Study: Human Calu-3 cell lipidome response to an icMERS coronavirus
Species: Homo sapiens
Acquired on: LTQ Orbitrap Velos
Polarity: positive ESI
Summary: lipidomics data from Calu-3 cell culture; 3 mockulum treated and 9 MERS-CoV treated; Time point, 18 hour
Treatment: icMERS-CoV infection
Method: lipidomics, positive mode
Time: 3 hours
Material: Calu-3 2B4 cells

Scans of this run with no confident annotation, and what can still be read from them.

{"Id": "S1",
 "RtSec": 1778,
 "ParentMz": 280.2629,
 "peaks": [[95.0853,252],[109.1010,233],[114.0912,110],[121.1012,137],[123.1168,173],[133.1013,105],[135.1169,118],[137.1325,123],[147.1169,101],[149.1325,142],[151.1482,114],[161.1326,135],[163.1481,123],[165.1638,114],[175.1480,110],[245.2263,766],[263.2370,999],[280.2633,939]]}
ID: Likely the lipid FA 18:2 amide (C18H33NO, [M+H]+). Estimated probability 0.75.
Peak formulas, by exact mass: 95.0853 = C7H11+; 109.1010 = C8H13+; 114.0912 = C6H12NO+; 121.1012 = C9H13+; 123.1168 = C9H15+; 133.1013 = C10H13+; 135.1169 = C10H15+; 137.1325 = C10H17+; 147.1169 = C11H15+; 149.1325 = C11H17+; 151.1482 = C11H19+; 163.1481 = C12H19+; 165.1638 = C12H21+; 245.2263 = C18H29+ (H2O + NH3 lost); 263.2370 = C18H31O+ (NH3 lost); 280.2633 = C18H34NO+ precursor

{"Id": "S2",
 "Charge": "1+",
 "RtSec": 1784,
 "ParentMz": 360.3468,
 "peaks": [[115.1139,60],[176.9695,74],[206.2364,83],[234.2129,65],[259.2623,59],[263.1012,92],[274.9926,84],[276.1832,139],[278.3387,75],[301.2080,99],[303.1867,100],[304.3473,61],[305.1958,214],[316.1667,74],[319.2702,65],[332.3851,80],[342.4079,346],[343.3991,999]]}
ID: Tentative composition C21H46NO3+. A better scan would help confirm this. Some main peaks are unassigned, so the spectrum may be mixed.

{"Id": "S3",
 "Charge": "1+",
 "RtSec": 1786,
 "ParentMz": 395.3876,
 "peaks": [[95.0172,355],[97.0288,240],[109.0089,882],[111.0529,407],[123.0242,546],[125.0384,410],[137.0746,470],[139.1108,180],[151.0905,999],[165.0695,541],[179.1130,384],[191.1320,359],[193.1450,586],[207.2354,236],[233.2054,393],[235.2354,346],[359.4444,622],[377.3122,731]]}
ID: Tentative composition C26H51O2+. A better scan would help confirm this. Some main peaks are unassigned, so the spectrum may be mixed.

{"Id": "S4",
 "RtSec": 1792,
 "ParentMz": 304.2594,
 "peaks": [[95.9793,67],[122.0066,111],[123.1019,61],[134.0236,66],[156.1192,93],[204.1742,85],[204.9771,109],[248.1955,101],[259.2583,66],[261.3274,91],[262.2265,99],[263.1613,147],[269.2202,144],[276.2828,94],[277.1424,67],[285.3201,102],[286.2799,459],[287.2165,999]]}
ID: Tentative composition C18H35NNaO+. This ion alone may not settle the call. Some main peaks are unassigned, so the spectrum may be mixed.

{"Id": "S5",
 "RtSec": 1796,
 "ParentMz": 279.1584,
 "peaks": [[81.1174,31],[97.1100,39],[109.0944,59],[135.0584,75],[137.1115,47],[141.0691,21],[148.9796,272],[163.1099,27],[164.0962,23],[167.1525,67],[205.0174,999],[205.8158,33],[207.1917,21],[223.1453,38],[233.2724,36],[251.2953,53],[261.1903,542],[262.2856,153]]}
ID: Ion formula C16H23O4+; adduct and structure open. A better scan would help confirm this. Some main peaks are unassigned, so the spectrum may be mixed.

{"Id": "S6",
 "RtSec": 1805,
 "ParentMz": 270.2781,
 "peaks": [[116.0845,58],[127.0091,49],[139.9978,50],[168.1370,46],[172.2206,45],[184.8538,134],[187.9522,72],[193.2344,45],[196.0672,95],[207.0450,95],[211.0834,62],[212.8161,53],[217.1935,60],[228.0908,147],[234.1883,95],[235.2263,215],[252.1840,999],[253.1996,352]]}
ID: Tentative composition C17H36NO+. A better scan would help confirm this. Some main peaks are unassigned, so the spectrum may be mixed.

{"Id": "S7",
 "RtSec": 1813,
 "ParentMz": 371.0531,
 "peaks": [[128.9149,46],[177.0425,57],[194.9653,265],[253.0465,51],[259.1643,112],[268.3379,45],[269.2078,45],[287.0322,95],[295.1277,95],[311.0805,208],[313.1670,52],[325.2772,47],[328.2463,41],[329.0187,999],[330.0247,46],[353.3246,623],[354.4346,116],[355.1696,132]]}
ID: Likely metal adduct ion. A better scan would help confirm this. Estimated probability 0.76.

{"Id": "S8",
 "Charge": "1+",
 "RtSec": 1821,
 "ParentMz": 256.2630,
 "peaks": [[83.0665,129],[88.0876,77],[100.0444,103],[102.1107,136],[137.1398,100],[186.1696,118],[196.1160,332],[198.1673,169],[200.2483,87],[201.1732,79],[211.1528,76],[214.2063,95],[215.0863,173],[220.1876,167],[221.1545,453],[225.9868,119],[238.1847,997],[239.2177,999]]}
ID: Tentative composition C16H34NO+. Some main peaks are unassigned, so the spectrum may be mixed.

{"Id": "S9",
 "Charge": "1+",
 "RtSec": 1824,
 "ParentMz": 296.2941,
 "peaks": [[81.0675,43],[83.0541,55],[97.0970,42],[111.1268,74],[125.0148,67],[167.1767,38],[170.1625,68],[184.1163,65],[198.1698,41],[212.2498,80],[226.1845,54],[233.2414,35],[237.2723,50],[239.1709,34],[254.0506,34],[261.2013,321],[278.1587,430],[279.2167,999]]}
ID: Tentative composition C19H38NO+. A better scan would help confirm this. Some main peaks are unassigned, so the spectrum may be mixed.

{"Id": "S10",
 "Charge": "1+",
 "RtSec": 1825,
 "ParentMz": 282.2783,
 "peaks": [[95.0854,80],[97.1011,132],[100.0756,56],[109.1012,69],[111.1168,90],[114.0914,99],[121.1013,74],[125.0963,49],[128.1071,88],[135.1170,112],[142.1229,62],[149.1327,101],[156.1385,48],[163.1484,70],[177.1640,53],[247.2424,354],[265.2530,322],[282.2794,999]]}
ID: Tentatively the lipid FA 18:1 amide (C18H35NO, [M+H]+). Estimated probability 0.61.
Peak formulas, by exact mass: 95.0854 = C7H11+; 97.1011 = C7H13+; 100.0756 = C5H10NO+; 109.1012 = C8H13+; 111.1168 = C8H15+; 114.0914 = C6H12NO+; 121.1013 = C9H13+; 125.0963 = C8H13O+; 128.1071 = C7H14NO+; 135.1170 = C10H15+; 142.1229 = C8H16NO+; 149.1327 = C11H17+; 156.1385 = C9H18NO+; 247.2424 = C18H31+ (H2O + NH3 lost); 265.2530 = C18H33O+ (NH3 lost); 282.2794 = C18H36NO+ precursor

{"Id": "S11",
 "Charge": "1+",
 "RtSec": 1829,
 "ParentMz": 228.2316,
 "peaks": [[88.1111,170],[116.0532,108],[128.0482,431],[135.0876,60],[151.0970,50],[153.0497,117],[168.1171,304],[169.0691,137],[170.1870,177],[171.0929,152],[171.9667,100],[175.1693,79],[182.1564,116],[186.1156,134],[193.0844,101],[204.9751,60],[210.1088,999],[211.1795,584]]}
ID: Tentative composition C14H30NO+. A better scan would help confirm this. Some main peaks are unassigned, so the spectrum may be mixed.

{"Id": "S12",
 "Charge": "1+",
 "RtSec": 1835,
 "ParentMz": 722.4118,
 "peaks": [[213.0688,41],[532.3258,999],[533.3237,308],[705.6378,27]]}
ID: [M+Na]+ of C42H57N3O6; best candidate, uncertain: Antioxidant TH-1790, Cc1cc(C(C)(C)C)c(O)c(C)c1Cn1c(=O)n(Cc2c(C)cc(C(C)(C)C)c(O)c2C)c(=O)n(Cc2c(C)cc(C(C)(C)C)c(O)c2C)c1=O. A better scan would help confirm this. Estimated probability 0.53.
Structure candidates for C42H57N3O6 [M+Na]+, most likely first: Antioxidant TH-1790, Cc1cc(C(C)(C)C)c(O)c(C)c1Cn1c(=O)n(Cc2c(C)cc(C(C)(C)C)c(O)c2C)c(=O)n(Cc2c(C)cc(C(C)(C)C)c(O)c2C)c1=O (0.53); CCc1cc(Cn2c(=O)n(Cc3cc(CC)c(O)c(C(C)(C)C)c3)c(=O)n(Cc3cc(CC)c(O)c(C(C)(C)C)c3)c2=O)cc(C(C)(C)C)c1O (0.03); CC(C)c1cc(Cn2c(=O)n(Cc3cc(C(C)C)c(O)c(C(C)C)c3)c(=O)n(Cc3cc(C(C)C)c(O)c(C(C)C)c3)c2=O)cc(C(C)C)c1O (0.03); not listed (0.41)
Peak formulas, by exact mass: 532.3258 = C31H45N2NaO4+•; 533.3237 = C32H46NaO5+

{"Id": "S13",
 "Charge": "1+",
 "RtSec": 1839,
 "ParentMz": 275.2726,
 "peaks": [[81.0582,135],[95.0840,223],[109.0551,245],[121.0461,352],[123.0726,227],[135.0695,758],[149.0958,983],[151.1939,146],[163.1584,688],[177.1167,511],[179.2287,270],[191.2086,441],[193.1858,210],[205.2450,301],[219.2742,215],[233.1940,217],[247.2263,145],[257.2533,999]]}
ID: Ion formula C20H35+; adduct and structure open. A better scan would help confirm this. Some main peaks are unassigned, so the spectrum may be mixed.

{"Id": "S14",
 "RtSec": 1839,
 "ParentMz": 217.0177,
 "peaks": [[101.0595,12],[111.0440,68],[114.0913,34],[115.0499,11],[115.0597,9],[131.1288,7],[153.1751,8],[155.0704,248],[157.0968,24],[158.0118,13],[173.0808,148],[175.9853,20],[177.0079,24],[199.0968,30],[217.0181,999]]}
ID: Low-mass fragments fit 111.0440 C6H7O2+. Formula: undetermined. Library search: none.

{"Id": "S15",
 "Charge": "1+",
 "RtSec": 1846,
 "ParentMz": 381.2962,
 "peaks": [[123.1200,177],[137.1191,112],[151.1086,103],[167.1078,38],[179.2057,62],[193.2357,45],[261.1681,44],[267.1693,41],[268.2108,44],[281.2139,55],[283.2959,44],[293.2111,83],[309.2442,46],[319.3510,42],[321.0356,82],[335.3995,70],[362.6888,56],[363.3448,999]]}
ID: Tentative composition C21H42NaO4+. This ion alone may not settle the call.

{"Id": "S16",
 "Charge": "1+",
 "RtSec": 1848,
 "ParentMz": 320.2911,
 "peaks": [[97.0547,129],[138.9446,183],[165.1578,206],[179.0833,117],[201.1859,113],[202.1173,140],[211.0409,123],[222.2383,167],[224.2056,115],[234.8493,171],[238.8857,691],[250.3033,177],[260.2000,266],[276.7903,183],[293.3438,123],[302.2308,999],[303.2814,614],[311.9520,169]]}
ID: Tentative composition C19H39NNaO+. This ion alone may not settle the call. Some main peaks are unassigned, so the spectrum may be mixed.

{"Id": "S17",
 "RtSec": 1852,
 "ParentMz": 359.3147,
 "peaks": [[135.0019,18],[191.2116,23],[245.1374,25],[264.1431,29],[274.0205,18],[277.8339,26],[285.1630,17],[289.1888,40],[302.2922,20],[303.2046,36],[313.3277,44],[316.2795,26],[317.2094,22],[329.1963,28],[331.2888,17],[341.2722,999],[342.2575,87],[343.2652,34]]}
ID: Tentative composition C21H43O4+. A better scan would help confirm this. Some main peaks are unassigned, so the spectrum may be mixed.

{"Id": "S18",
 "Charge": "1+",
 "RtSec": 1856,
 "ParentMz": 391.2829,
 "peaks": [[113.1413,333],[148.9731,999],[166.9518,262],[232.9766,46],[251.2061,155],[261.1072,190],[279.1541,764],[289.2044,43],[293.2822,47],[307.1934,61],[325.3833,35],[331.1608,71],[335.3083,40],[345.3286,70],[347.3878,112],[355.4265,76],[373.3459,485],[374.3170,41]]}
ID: Tentative composition C24H39O4+. Some main peaks are unassigned, so the spectrum may be mixed.

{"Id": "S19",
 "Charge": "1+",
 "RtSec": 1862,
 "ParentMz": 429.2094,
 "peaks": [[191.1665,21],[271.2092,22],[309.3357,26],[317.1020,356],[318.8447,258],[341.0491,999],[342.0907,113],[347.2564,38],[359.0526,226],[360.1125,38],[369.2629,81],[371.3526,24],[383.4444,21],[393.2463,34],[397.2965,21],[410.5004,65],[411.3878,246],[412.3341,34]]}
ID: Ion formula C20H38NaO4S2+; adduct and structure open. This ion alone may not settle the call.

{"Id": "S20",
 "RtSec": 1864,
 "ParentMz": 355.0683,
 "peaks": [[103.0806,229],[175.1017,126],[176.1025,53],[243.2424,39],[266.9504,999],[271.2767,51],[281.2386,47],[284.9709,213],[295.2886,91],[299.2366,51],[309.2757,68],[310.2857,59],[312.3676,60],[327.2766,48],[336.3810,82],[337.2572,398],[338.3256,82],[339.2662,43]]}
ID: Likely siloxane background ion. A better scan would help confirm this. Estimated probability 0.93.

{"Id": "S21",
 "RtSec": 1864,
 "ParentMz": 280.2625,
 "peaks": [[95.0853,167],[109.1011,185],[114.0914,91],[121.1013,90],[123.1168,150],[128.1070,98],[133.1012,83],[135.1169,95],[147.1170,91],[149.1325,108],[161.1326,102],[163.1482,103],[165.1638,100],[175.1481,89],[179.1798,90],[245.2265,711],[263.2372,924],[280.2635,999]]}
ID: Ion C18H34NO+, likely [M+H]+ of C18H33NO; structure open. Estimated probability 0.88.
Peak formulas, by exact mass: 95.0853 = C7H11+; 109.1011 = C8H13+; 114.0914 = C6H12NO+; 121.1013 = C9H13+; 123.1168 = C9H15+; 128.1070 = C7H14NO+; 133.1012 = C10H13+; 135.1169 = C10H15+; 147.1170 = C11H15+; 149.1325 = C11H17+; 163.1482 = C12H19+; 165.1638 = C12H21+; 179.1798 = C13H23+; 245.2265 = C18H29+ (H2O + NH3 lost); 263.2372 = C18H31O+ (NH3 lost); 280.2635 = C18H34NO+ precursor

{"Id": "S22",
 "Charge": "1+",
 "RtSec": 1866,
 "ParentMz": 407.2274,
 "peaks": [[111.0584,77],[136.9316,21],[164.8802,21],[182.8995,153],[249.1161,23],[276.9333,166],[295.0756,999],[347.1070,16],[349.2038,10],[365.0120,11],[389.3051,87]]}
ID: Ion formula C20H39O4S2+; adduct and structure open. A better scan would help confirm this. Some main peaks are unassigned, so the spectrum may be mixed.

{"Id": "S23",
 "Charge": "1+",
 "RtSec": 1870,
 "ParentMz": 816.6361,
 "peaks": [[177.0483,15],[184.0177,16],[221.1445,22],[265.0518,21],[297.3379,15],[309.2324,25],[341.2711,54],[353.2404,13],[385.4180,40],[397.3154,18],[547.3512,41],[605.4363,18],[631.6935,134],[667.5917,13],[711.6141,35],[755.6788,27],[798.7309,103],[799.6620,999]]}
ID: Ion formula C42H90NO13+; adduct and structure open. A better scan would help confirm this. Some main peaks are unassigned, so the spectrum may be mixed.

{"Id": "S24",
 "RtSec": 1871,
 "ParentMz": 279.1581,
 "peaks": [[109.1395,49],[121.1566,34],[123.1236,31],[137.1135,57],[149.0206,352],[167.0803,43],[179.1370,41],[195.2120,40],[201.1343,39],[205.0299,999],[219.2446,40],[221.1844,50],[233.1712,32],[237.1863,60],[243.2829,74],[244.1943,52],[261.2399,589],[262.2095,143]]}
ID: Ion formula C16H23O4+; adduct and structure open. A better scan would help confirm this. Some main peaks are unassigned, so the spectrum may be mixed.

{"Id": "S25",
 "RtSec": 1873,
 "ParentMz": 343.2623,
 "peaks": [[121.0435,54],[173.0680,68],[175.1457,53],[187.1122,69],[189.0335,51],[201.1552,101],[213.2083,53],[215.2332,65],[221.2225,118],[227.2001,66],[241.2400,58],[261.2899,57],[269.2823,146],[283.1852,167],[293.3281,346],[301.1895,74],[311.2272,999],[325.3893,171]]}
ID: Ion formula C23H35O2+; adduct and structure open. A better scan would help confirm this. Some main peaks are unassigned, so the spectrum may be mixed.
